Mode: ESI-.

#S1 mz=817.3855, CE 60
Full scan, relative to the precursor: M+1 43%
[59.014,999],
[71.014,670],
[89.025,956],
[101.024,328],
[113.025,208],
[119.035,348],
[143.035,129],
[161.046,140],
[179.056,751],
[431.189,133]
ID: Tentative composition C39H61O18-. (p = 0.85). RT = 302 s.
Peak formulas, by exact mass: 59.014: C2H3O2- | 71.014: C3H3O2- | 89.025: C3H5O3- | 101.024: C4H5O3- | 113.025: C5H5O3- | 119.035: C4H7O4- | 143.035: C6H7O4- | 161.046: C6H9O5- | 179.056: C6H11O6-

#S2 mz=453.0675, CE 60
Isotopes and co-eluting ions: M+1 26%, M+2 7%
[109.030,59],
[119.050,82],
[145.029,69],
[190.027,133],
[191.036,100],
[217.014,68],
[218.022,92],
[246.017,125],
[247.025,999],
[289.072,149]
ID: Ion C19H17O13-, likely [M-H]- of C19H18O13; structure open. (p = 0.84). RT = 268 s.
Peak formulas, by exact mass: 109.030: C6H5O2- | 119.050: C8H7O- | 145.029: C9H5O2- | 190.027: C10H6O4-• | 191.036: C10H7O4- | 247.025: C12H7O6- | 289.072: C15H13O6-

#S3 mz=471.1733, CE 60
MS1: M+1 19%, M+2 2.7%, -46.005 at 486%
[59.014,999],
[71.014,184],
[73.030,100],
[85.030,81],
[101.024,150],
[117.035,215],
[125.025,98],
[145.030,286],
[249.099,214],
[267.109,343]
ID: Tentative composition C18H31O14-. This ion alone may not settle the call. (p = 0.77). RT = 283 s.
Peak formulas, by exact mass: 59.014: C2H3O2- | 71.014: C3H3O2- | 73.030: C3H5O2- | 85.030: C4H5O2- | 101.024: C4H5O3- | 117.035: C8H5O- | 125.025: C6H5O3- | 145.030: C9H5O2- | 249.099: C10H17O7- | 267.109: C10H19O8-

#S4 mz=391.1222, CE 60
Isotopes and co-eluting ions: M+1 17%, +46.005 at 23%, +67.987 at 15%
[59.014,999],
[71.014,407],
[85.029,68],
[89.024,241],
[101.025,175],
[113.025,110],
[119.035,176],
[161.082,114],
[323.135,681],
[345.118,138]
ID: Tentative composition C14H24NaO11-. This ion alone may not settle the call. (p = 0.82). RT = 285 s.
Peak formulas, by exact mass: 59.014: C2H3O2- | 71.014: C3H3O2- | 85.029: C4H5O2- | 89.024: C3H5O3- | 101.025: C4H5O3- | 113.025: C5H5O3- | 119.035: C4H7O4- | 161.082: C7H13O4- | 323.135: C13H23O9- (CHNaO2 lost) | 345.118: C13H22NaO9- (CH2O2 lost)

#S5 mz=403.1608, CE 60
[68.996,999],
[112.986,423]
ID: Tentative composition C18H27O10-. Much of the strong signal is not assigned to this ion. The spectrum may be mixed. RT = 277 s

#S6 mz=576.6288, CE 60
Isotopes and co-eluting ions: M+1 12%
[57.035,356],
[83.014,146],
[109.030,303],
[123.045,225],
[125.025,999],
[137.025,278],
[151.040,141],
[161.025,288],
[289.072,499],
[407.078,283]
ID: By mass alone: 125.025 C6H5O3-, 123.045 C7H7O2-, 109.030 C6H5O2-, 83.014 C4H3O2-, 57.035 C3H5O-. RT = 273 s

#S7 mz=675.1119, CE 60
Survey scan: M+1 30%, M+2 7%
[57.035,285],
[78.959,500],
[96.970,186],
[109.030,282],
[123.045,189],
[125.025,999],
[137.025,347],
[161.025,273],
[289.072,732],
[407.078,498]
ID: Tentative formulas, best first: C30H28O16P- (96% of fragment height). The first would be C30H29O16P as [M-H]-. If C30H28O16P-: fragments: 407.078 C22H15O8-, 289.072 C15H13O6-, 161.025 C9H5O3-, 137.025 C7H5O3-, 125.025 C6H5O3-, 123.045 C7H7O2-, 109.030 C6H5O2-, 96.970 H2O4P-, 78.959 O3P-, 57.035 C3H5O-. RT = 271 s

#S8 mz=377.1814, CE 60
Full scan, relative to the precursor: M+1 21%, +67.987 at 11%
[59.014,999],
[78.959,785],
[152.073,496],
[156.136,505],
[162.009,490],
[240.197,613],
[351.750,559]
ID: Ion formula C17H29O9-; adduct and structure open. This ion alone may not settle the call. Much of the strong signal is not assigned to this ion. RT = 291 s

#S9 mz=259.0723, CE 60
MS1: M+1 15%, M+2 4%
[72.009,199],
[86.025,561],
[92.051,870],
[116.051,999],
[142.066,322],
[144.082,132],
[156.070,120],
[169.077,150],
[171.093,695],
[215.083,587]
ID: Tentatively O=C(O)C1Cc2c([nH]c3ccccc23)C(C(=O)O)N1 (C13H12N2O4, [M-H]-). (p = 0.63). RT = 270 s.
Peak formulas, by exact mass: 72.009: C2H2NO2- | 86.025: C3H4NO2- | 92.051: C6H6N- | 116.051: C8H6N- | 142.066: C10H8N- | 144.082: C10H10N- | 156.070: C10H8N2-• | 169.077: C11H9N2- (C2H2O4 lost) | 171.093: C11H11N2- (C2O4 lost) | 215.083: C12H11N2O2- (CO2 lost)
Chance of each structure for C13H12N2O4 [M-H]-: O=C(O)C1Cc2c([nH]c3ccccc23)C(C(=O)O)N1 (0.63) | none of these (0.37)

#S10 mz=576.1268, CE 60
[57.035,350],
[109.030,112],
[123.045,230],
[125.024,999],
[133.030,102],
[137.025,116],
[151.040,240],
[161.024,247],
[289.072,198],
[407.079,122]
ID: By mass alone: 125.024 C6H5O3-, 123.045 C7H7O2-, 109.030 C6H5O2-, 57.035 C3H5O-. RT = 272 s

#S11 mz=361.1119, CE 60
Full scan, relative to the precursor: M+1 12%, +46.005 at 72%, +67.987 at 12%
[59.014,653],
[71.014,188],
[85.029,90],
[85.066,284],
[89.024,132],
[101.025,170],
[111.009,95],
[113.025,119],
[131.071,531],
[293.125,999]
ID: By mass alone: 131.071 C6H11O3-, 111.009 C5H3O3-, 101.025 C4H5O3-, 89.024 C3H5O3-, 85.066 C5H9O-, 85.029 C4H5O2-, 71.014 C3H3O2-, 59.014 C2H3O2-. RT = 277 s

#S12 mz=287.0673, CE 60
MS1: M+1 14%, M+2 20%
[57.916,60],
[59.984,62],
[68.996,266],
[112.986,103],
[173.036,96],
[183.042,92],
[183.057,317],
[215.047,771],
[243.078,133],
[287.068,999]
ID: Tentative composition C14H11N2O5-. (p = 0.54). RT = 299 s.
Peak formulas, by exact mass: 173.036: C9H5N2O2- | 183.042: C7H7N2O4- | 183.057: C11H7N2O- | 215.047: C11H7N2O3- (C3H4O2 lost) | 243.078: C13H11N2O3- (CO2 lost) | 287.068: C14H11N2O5- precursor

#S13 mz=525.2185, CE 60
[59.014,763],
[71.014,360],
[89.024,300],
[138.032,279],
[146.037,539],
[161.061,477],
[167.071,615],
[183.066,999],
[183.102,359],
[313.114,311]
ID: Ion C22H37O14-, likely [M+HCOO]- of C21H36O12; structure open. (p = 0.70) The spectrum may be mixed. RT = 307 s.
Peak formulas, by exact mass: 59.014: C2H3O2- | 71.014: C3H3O2- | 89.024: C3H5O3- | 138.032: C7H6O3-• | 146.037: C9H6O2-• | 161.061: C10H9O2- | 167.071: C9H11O3- | 183.066: C9H11O4- | 183.102: C10H15O3- | 313.114: C11H21O10-

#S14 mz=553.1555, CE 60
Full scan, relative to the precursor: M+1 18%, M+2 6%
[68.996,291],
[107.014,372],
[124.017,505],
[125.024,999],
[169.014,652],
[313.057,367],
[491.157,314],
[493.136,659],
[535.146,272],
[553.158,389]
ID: Tentative composition C25H29O14-. (p = 0.81). RT = 302 s.
Peak formulas, by exact mass: 124.017: C6H4O3-• | 125.024: C6H5O3- | 169.014: C7H5O5- | 313.057: C13H13O9- | 491.157: C24H27O11- (CH2O3 lost) | 493.136: C23H25O12- (C2H4O2 lost) | 535.146: C25H27O13- (H2O lost) | 553.158: C25H29O14- precursor

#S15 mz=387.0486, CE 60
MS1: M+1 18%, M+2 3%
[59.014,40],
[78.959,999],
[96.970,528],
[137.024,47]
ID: Ion C15H16O10P-, likely [M-H]- of C15H17O10P; structure open. (p = 0.76). RT = 277 s.
Peak formulas, by exact mass: 59.014: C2H3O2- | 78.959: O3P- | 96.970: H2O4P- | 137.024: C7H5O3-

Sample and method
Species: Quercus ilex
Instrument: Thermo Q Exactive Orbitrap
Preparation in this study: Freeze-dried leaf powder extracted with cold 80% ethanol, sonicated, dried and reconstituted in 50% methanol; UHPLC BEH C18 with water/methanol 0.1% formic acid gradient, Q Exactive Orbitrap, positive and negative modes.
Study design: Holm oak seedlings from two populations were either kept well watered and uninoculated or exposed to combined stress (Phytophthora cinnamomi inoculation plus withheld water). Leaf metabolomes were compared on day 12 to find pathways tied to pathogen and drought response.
Treatment: control (watered, not inoculated)
Material: leaf
Method: negative mode
Time: day 12
Data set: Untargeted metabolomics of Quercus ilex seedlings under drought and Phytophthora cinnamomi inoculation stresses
